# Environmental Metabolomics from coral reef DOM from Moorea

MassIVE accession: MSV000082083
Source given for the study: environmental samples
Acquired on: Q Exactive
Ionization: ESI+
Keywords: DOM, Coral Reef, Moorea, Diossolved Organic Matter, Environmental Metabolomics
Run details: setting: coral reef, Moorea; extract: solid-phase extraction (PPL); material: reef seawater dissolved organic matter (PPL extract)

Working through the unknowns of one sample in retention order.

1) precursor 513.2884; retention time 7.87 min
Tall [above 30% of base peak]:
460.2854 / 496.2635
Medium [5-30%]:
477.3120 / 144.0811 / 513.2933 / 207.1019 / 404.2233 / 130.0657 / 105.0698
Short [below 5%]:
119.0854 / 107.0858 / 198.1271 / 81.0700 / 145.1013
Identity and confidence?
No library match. Formula candidates: C30H42ClN2O3+ (96% of fragment height). Losses from the precursor: HCl to 477.3120. By mass alone: 144.0811 C10H10N+, 130.0657 C9H8N+, 105.0698 C8H9+.

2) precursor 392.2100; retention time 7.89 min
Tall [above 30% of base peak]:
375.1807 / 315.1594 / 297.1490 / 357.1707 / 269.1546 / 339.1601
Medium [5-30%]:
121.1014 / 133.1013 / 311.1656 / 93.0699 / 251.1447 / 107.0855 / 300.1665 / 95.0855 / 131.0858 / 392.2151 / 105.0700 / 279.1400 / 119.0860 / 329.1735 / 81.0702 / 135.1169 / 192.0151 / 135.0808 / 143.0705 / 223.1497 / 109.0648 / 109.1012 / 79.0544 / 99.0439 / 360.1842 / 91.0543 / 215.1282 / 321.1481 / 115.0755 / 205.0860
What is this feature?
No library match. Formula: undetermined. Losses from the precursor: CH4O to 360.1842. By mass alone: 143.0705 C7H11O3+, 135.1169 C10H15+, 135.0808 C9H11O+, 133.1013 C10H13+, 131.0858 C10H11+, 121.1014 C9H13+, 119.0860 C9H11+, 115.0755 C6H11O2+, 109.1012 C8H13+, 109.0648 C7H9O+, 107.0855 C8H11+, 105.0700 C8H9+, 99.0439 C5H7O2+, 95.0855 C7H11+, 93.0699 C7H9+, 91.0543 C7H7+, 81.0702 C6H9+, 79.0544 C6H7+.

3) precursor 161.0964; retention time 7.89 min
Tall [above 30% of base peak]:
161.0963 [precursor] / 133.0650 [C9H9O+ (C2H4 lost)]
Medium [5-30%]:
91.0543 [C7H7+ (C4H6O lost)] / 119.0857 [C9H11+ (C2H2O lost)] / 105.0700 [C8H9+ (C3H4O lost)] / 146.0728
Short [below 5%]:
144.0810 / 119.0493 [C8H7O+ (C3H6 lost)] / 107.0493 [C7H7O+ (C4H6 lost)] / 121.0650 [C8H9O+ (C3H4 lost)]
What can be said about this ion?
Ion formula C11H13O+; adduct and structure open. A better scan would help confirm this.

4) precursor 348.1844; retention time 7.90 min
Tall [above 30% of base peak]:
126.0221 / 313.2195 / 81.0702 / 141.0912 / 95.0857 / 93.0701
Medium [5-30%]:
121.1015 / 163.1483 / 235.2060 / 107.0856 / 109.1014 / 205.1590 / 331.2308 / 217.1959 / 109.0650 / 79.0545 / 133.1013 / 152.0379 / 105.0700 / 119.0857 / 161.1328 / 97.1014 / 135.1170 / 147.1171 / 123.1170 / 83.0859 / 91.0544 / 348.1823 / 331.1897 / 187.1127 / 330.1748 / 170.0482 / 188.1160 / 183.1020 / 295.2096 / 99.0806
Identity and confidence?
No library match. Formula: undetermined. By mass alone: 163.1483 C12H19+, 161.1328 C12H17+, 147.1171 C11H15+, 141.0912 C8H13O2+, 135.1170 C10H15+, 133.1013 C10H13+, 123.1170 C9H15+, 121.1015 C9H13+, 119.0857 C9H11+, 109.1014 C8H13+, 109.0650 C7H9O+, 107.0856 C8H11+, 105.0700 C8H9+, 99.0806 C6H11O+, 97.1014 C7H13+, 95.0857 C7H11+, 93.0701 C7H9+, 91.0544 C7H7+, 83.0859 C6H11+, 81.0702 C6H9+, 79.0545 C6H7+.

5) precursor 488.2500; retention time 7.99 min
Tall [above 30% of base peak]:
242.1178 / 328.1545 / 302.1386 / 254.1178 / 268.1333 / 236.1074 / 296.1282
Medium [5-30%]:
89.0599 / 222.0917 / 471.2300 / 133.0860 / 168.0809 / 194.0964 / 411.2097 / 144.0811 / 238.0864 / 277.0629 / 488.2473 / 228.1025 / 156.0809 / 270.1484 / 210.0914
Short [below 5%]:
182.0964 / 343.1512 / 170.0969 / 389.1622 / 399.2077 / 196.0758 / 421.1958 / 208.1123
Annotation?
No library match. Formula: undetermined. By mass alone: 156.0809 C11H10N+, 144.0811 C10H10N+, 133.0860 C6H13O3+, 89.0599 C4H9O2+.

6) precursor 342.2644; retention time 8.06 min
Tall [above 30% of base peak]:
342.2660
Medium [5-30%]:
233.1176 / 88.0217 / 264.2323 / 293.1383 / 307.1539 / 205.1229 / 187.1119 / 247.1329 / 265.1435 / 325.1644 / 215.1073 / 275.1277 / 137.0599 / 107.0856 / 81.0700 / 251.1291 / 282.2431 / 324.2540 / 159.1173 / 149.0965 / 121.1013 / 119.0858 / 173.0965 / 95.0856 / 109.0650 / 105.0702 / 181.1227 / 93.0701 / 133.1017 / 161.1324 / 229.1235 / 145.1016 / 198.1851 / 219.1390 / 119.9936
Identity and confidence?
Tentative composition C19H36NO4+.

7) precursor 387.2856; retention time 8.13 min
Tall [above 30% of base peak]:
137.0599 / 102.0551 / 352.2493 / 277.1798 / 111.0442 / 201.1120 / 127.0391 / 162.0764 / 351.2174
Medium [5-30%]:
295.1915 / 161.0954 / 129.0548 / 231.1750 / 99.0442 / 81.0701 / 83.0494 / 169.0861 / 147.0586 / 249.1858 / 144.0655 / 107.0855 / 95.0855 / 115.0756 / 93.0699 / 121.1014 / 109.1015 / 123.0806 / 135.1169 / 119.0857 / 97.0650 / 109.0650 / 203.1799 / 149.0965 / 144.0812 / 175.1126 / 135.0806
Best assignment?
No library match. Formula candidates: C20H39N2O5+ (81% of fragment height). Losses from the precursor: H2O + NH3 to 352.2493. By mass alone: 162.0764 C6H12NO4+, 149.0965 C10H13O+, 144.0812 C10H10N+, 144.0655 C6H10NO3+, 135.1169 C10H15+, 135.0806 C9H11O+, 129.0548 C6H9O3+, 127.0391 C6H7O3+, 123.0806 C8H11O+, 121.1014 C9H13+, 119.0857 C9H11+, 115.0756 C6H11O2+, 111.0442 C6H7O2+, 109.1015 C8H13+, 109.0650 C7H9O+, 107.0855 C8H11+, 102.0551 C4H8NO2+, 99.0442 C5H7O2+, 97.0650 C6H9O+, 95.0855 C7H11+, 93.0699 C7H9+, 83.0494 C5H7O+, 81.0701 C6H9+.

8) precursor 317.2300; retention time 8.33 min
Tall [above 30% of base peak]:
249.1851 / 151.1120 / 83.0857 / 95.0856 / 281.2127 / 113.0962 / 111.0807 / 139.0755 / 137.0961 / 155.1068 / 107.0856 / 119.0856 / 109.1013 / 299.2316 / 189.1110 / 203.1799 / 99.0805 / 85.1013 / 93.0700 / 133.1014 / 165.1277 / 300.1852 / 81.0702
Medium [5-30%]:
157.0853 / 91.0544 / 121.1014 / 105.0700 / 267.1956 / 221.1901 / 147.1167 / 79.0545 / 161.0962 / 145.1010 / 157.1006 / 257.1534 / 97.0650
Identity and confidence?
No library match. Formula: undetermined. By mass alone: 147.1167 C11H15+, 145.1010 C11H13+, 133.1014 C10H13+, 121.1014 C9H13+, 119.0856 C9H11+, 113.0962 C7H13O+, 111.0807 C7H11O+, 109.1013 C8H13+, 107.0856 C8H11+, 105.0700 C8H9+, 99.0805 C6H11O+, 97.0650 C6H9O+, 95.0856 C7H11+, 93.0700 C7H9+, 91.0544 C7H7+, 85.1013 C6H13+, 83.0857 C6H11+, 81.0702 C6H9+, 79.0545 C6H7+.

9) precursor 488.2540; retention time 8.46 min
Tall [above 30% of base peak]:
270.1489 [C17H20NO2+] / 328.1552 [C19H22NO4+ (C10H12N2 lost)] / 471.2254 / 99.0441 [C5H7O2+] / 298.1803 [C19H24NO2+ (C10H10N2O2 lost)] / 299.1750 [C18H23N2O2+ (C11H11NO2 lost)] / 93.0701 [C7H9+] / 254.1180 [C16H16NO2+] / 329.1381 [C17H19N3O4+•] / 105.0699 [C8H9+] / 439.1477
Medium [5-30%]:
389.1613 [C24H23NO4+•] / 282.1490 [C18H20NO2+] / 81.0700 [C6H9+] / 301.1426 [C16H19N3O3+•] / 107.0854 [C8H11+] / 250.1238 [C17H16NO+] / 361.1653 / 421.1920 [C28H25N2O2+ (CH9NO2 lost)] / 442.3071 / 222.0913 [C15H12NO+] / 347.1493 / 343.1537 [C18H21N3O4+•] / 109.0649 [C7H9O+] / 121.0650 [C8H9O+] / 270.2218 [C19H28N+] / 296.1288 [C18H18NO3+ (C11H16N2O lost)] / 319.1182 / 95.0856 [C7H11+] / 259.0971 [C15H15O4+] / 315.1231 / 167.0706 [C9H11O3+] / 287.1275 [C17H19O4+] / 119.0856 [C9H11+] / 447.3475 / 227.1077 [C15H15O2+]
Which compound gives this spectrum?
Tentative composition C29H34N3O4+. A better scan would help confirm this.

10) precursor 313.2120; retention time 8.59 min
Tall [above 30% of base peak]:
143.0815 [C6H11N2O2+ (C10H18O2 lost)] / 153.1276 [C10H17O+ (C6H12N2O3 lost)] / 144.0658 [C6H10NO3+ (C10H19NO lost)] / 203.1069 [C13H15O2+ (C3H14N2O2 lost)] / 161.0964 [C11H13O+ (C5H16N2O3 lost)] / 105.0702 [C8H9+] / 133.1012 [C10H13+ (C6H16N2O4 lost)] / 81.0701 [C6H9+] / 83.0606 [C4H7N2+] / 147.0807 [C10H11O+ (C6H18N2O3 lost)] / 175.1120 / 93.0700 [C7H9+] / 95.0857 [C7H11+] / 119.0856 [C9H11+ (C7H18N2O4 lost)] / 221.1165 / 107.0856 [C8H11+] / 193.0863
Medium [5-30%]:
147.1168 [C11H15+ (C5H14N2O4 lost)] / 109.0651 [C7H9O+] / 281.1396 / 235.1316 / 170.1541 [C10H20NO+ (C6H9NO3 lost)] / 121.1015 [C9H13+ (C7H16N2O4 lost)] / 157.1011 [C12H13+ (C4H16N2O4 lost)] / 109.1015 [C8H13+] / 263.1294 / 145.1014 [C11H13+ (C5H16N2O4 lost)] / 171.1171 [C13H15+ (C3H14N2O4 lost)] / 146.0726 [C10H10O+•] / 207.1002 / 249.1103 / 161.0597 [C10H9O2+ (C6H20N2O2 lost)] / 149.0961 [C10H13O+ (C6H16N2O3 lost)] / 97.0650 [C6H9O+] / 217.1229 [C14H17O2+ (C2H12N2O2 lost)] / 189.0909
Identity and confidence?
Tentative composition C16H29N2O4+. A better scan would help confirm this.

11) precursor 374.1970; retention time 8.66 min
Tall [above 30% of base peak]:
314.1750 [C19H24NO3+ (C2H4O2 lost)] / 202.0864 [C12H12NO2+ (C9H16O3 lost)] / 282.1490 [C18H20NO2+ (C3H8O3 lost)] / 144.0809 [C10H10N+]
Medium [5-30%]:
174.0915 [C11H12NO+] / 130.0653 [C9H8N+] / 342.1714 [C20H24NO4+ (CH4O lost)] / 374.2012 / 142.0654 [C10H8N+] / 107.0856 [C8H11+] / 282.2791 / 264.1386 [C18H18NO+ (C3H10O4 lost)] / 236.1439 [C17H18N+ (C4H10O5 lost)] / 143.0703 [C7H11O3+] / 325.1646 / 81.0702 [C6H9+] / 184.0757 [C12H10NO+ (C9H18O4 lost)] / 111.0805 [C7H11O+] / 265.1090 / 156.0812 [C11H10N+] / 293.1384 [C16H21O5+ (C5H7N lost)] / 99.0440 [C5H7O2+] / 126.0221 / 247.1317 / 205.0861 [C12H13O3+ (C9H15NO2 lost)] / 296.1638 [C19H22NO2+ (C2H6O3 lost)] / 105.0699 [C8H9+] / 307.1535 [C17H23O5+ (C4H5N lost)] / 119.0857 [C9H11+] / 265.1417 / 325.1277 / 79.0545 [C6H7+]
Short [below 5%]:
275.1280 [C16H19O4+ (C5H9NO lost)] / 297.1333 / 95.0858 [C7H11+] / 177.0912 [C11H13O2+ (C10H15NO3 lost)]
What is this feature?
Likely formula C21H27NO5 ([M+H]+, ion C21H28NO5+).

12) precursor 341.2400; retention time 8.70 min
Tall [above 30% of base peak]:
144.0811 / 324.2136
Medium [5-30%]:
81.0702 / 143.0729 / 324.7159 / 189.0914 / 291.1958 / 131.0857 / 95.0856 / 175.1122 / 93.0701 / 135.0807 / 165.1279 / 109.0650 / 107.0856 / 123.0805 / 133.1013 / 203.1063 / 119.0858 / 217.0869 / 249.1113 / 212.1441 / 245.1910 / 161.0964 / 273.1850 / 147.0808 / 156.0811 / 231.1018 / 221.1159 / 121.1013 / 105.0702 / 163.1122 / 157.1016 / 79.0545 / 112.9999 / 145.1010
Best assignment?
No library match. Formula candidates: C13H33N4O6+ (77% of fragment height). Losses from the precursor: NH3 to 324.2136. By mass alone: 135.0807 C9H11O+, 133.1013 C10H13+, 131.0857 C10H11+, 123.0805 C8H11O+, 121.1013 C9H13+, 119.0858 C9H11+, 109.0650 C7H9O+, 107.0856 C8H11+, 105.0702 C8H9+, 95.0856 C7H11+, 93.0701 C7H9+, 81.0702 C6H9+, 79.0545 C6H7+.

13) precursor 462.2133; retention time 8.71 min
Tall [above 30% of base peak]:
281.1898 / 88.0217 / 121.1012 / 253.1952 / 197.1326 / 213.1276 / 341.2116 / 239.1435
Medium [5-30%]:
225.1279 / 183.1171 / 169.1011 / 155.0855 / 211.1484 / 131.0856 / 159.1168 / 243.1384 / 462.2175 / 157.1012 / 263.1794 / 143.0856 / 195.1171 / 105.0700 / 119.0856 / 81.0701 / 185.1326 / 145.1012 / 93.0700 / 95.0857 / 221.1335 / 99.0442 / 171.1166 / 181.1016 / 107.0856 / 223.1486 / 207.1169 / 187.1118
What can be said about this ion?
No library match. Formula: undetermined. By mass alone: 171.1166 C13H15+, 169.1011 C13H13+, 159.1168 C12H15+, 157.1012 C12H13+, 155.0855 C12H11+, 145.1012 C11H13+, 143.0856 C11H11+, 131.0856 C10H11+, 121.1012 C9H13+, 119.0856 C9H11+, 107.0856 C8H11+, 105.0700 C8H9+, 99.0442 C5H7O2+, 95.0857 C7H11+, 93.0700 C7H9+, 81.0701 C6H9+.

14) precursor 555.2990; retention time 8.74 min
Tall [above 30% of base peak]:
502.2960 [C29H43ClN2O3+•] / 538.2725 [C32H41ClNO4+ (NH3 lost)]
Medium [5-30%]:
519.3224 [C32H43N2O4+ (HCl lost)] / 555.3002 [precursor] / 144.0810 [C10H10N+] / 182.0966 [C13H12N+] / 446.2331 [C25H35ClN2O3+•] / 210.1279 [C15H16N+] / 299.2005 [C20H27O2+] / 196.1125 [C14H14N+] / 105.0701 [C8H9+] / 243.1382 [C16H19O2+]
Short [below 5%]:
145.1013 [C11H13+] / 442.2752 [C30H36NO2+ (C2H8ClNO2 lost)] / 184.1121 [C13H14N+] / 224.1438 [C16H18N+] / 109.1013 [C8H13+]
Which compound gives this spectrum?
Tentative composition C32H44ClN2O4+.

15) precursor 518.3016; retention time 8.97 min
Tall [above 30% of base peak]:
298.1801 [C19H24NO2+] / 358.2025 [C21H28NO4+ (C10H12N2 lost)] / 501.2807
Medium [5-30%]:
312.1956 [C20H26NO2+] / 144.0810 [C10H10N+] / 204.1383 [C13H18NO+] / 86.0965 [C5H12N+] / 518.3005 [precursor] / 99.0918 [C5H11N2+] / 202.0861 [C12H12NO2+] / 300.1961 [C19H26NO2+] / 174.0915 [C11H12NO+] / 93.0701 [C7H9+] / 119.0855 [C9H11+] / 99.0442 [C5H7O2+] / 95.0854 [C7H11+] / 81.0702 [C6H9+] / 109.0651 [C7H9O+] / 109.1016 [C8H13+] / 107.0860 [C8H11+] / 135.0811 [C9H11O+] / 137.0603 [C8H9O2+] / 105.0703 [C8H9+] / 149.0971 [C10H13O+] / 447.3491 / 219.1011 [C13H15O3+] / 177.0919 [C11H13O2+] / 121.0653 [C8H9O+] / 232.1348 / 181.0867 [C10H13O3+] / 79.0546 [C6H7+] / 270.2191 / 137.0968 [C9H13O+] / 89.0599 / 121.1019 [C9H13+] / 147.0811 [C10H11O+]
What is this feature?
Tentative composition C31H40N3O4+.

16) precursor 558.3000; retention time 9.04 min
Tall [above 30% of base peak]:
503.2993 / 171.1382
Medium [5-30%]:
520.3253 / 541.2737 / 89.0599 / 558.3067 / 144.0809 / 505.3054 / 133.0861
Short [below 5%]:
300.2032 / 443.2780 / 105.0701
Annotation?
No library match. Formula: undetermined. Losses from the precursor: NH3 to 541.2737. By mass alone: 171.1382 C10H19O2+, 144.0809 C10H10N+, 133.0861 C6H13O3+, 89.0599 C4H9O2+.
